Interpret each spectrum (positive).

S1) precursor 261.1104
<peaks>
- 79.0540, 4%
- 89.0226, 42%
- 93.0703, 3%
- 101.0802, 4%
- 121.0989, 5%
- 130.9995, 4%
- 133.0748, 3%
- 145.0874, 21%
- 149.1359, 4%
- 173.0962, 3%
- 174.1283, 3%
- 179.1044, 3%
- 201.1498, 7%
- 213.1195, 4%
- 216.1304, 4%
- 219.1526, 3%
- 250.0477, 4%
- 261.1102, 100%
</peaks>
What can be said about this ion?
Ion formula probably C13H18NaO4+. Retention time: 242 s.
Assigned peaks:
  m/z 79.0540 C6H7+
  m/z 89.0226 C3H5O3+
  m/z 93.0703 C7H9+
  m/z 173.0962 C12H13O+
  m/z 179.1044 C9H16NaO2+
  m/z 261.1102 C13H18NaO4+ (precursor)
Candidates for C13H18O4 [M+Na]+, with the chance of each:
  0.21 2-ethoxyethyl 4-ethoxybenzoate, CCOCCOC(=O)c1ccc(OCC)cc1
  0.79 other

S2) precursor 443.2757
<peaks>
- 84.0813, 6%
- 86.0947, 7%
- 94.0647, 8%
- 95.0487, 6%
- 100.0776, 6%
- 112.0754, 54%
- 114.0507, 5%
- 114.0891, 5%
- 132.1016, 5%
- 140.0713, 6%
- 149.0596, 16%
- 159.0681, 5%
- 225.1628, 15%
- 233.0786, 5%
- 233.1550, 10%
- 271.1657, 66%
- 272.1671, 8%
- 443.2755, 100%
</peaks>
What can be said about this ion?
Fragments with one fitting formula: 140.0713 C7H10NO2+, 112.0754 C6H10NO+, 94.0647 C6H8N+, 84.0813 C5H10N+. Retention time: 241 s.

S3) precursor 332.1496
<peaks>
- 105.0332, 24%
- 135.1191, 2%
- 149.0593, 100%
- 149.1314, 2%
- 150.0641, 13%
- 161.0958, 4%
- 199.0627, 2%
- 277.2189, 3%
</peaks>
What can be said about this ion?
[M+NH4]+ of C18H18O5: Diethylene glycol dibenzoate, O=C(OCCOCCOC(=O)c1ccccc1)c1ccccc1. Likely class: Benzene and substituted derivatives. This scan alone may not settle the call. Retention time: 240 s.
Assigned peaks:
  m/z 105.0332 C7H5O+ benzoyl
  m/z 149.0593 C9H9O2+
Candidates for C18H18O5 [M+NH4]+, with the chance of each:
  0.91 Diethylene glycol dibenzoate, O=C(OCCOCCOC(=O)c1ccccc1)c1ccccc1
  0.09 other

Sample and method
Source: Homo sapiens
Instrument: maXis
Treatment: antibiotic use: <1 month
Clinical group: rotavirus vaccine non-responder
Extract: 90% ethanol
Material: stool
Cesarean delivery: No
Dataset: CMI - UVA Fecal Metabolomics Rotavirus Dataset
